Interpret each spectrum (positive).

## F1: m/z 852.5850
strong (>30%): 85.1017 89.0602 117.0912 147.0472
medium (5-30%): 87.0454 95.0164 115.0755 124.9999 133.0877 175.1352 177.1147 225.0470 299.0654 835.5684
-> By mass alone: 117.0912 C6H13O2+, 115.0755 C6H11O2+, 89.0602 C4H9O2+, 85.1017 C6H13+. Formula: undetermined. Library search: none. tR 6.9 min.

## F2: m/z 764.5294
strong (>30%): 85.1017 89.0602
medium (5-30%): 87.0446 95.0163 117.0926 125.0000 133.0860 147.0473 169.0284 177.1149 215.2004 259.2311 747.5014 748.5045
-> By mass alone: 133.0860 C6H13O3+, 89.0602 C4H9O2+, 87.0446 C4H7O2+, 85.1017 C6H13+. Formula: undetermined. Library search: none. tR 6.8 min.

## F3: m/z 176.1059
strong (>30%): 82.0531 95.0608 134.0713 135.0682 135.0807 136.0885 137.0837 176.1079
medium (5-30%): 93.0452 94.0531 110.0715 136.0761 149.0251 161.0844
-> By mass alone: 136.0761 C8H10NO+, 135.0807 C9H11O+, 134.0713 C7H8N3+, 110.0715 C5H8N3+. Formula: undetermined. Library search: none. tR 6.8 min.

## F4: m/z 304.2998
strong (>30%): 91.0547 [C7H7+] 304.2995 [precursor]
medium (5-30%): 212.2371 [C14H30N+ (loss of C7H8)]
weak (<5%): 81.0710 92.0590 136.1134 201.1638 213.2439 259.2091 269.2305 287.2065 287.2407
-> Ion formula C21H38N+; adduct and structure open. This scan alone may not settle the call. Estimated probability 0.97. tR 6.8 min.

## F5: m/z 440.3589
strong (>30%): 89.0602 [C4H9O2+] 133.0877
medium (5-30%): 85.1017 [C6H13+] 95.0870 97.1027 229.2189 423.3400 423.4280
weak (<5%): 81.0712 83.0867 85.0774 87.0452 177.1143 283.1768
-> C22H50NO7+; most likely C22H46O7 as [M+NH4]+. No structure assigned. Likely class: Organooxygen compounds. This scan alone may not settle the call. Estimated probability 0.93. tR 6.9 min.
Chance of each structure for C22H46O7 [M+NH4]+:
CCCCCCCCCCOCCOCCOCCOCCOCCOCCO, p=41%
CC(C)CCCCCCCOCCOCCOCCOCCOCCOCCO, p=5%
something else, p=54%

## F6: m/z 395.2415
strong (>30%): 89.0602 [C4H9O2+] 133.0860 [C6H13O3+] 349.2353 [C19H34NaO4+ (loss of CH2O2)] 395.2409 [precursor]
medium (5-30%): 85.1026 177.1132 [C8H17O4+] 239.1526 303.2341 350.2451 379.3130
weak (<5%): 95.0867 195.1253 229.2196 380.3124
-> Ion formula probably C20H36NaO6+. This scan alone may not settle the call. Estimated probability 0.68. tR 6.9 min.

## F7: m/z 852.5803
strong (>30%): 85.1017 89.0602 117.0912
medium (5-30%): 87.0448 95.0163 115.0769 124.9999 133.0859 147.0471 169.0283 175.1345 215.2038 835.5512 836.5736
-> By mass alone: 133.0859 C6H13O3+, 117.0912 C6H13O2+, 89.0602 C4H9O2+, 85.1017 C6H13+. Formula: undetermined. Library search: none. tR 6.8 min.

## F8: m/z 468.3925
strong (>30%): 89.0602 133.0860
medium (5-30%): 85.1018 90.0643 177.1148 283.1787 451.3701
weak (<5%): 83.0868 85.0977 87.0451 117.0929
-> By mass alone: 133.0860 C6H13O3+, 89.0602 C4H9O2+, 85.1018 C6H13+. Formula: undetermined. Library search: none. tR 6.8 min.

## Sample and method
Source given for the study: environmental samples
MS platform: Q-Exactive
Preparation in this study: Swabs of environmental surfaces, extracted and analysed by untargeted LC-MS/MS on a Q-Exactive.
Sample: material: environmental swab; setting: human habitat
Project: MS Human Habitat Group 2
Tags: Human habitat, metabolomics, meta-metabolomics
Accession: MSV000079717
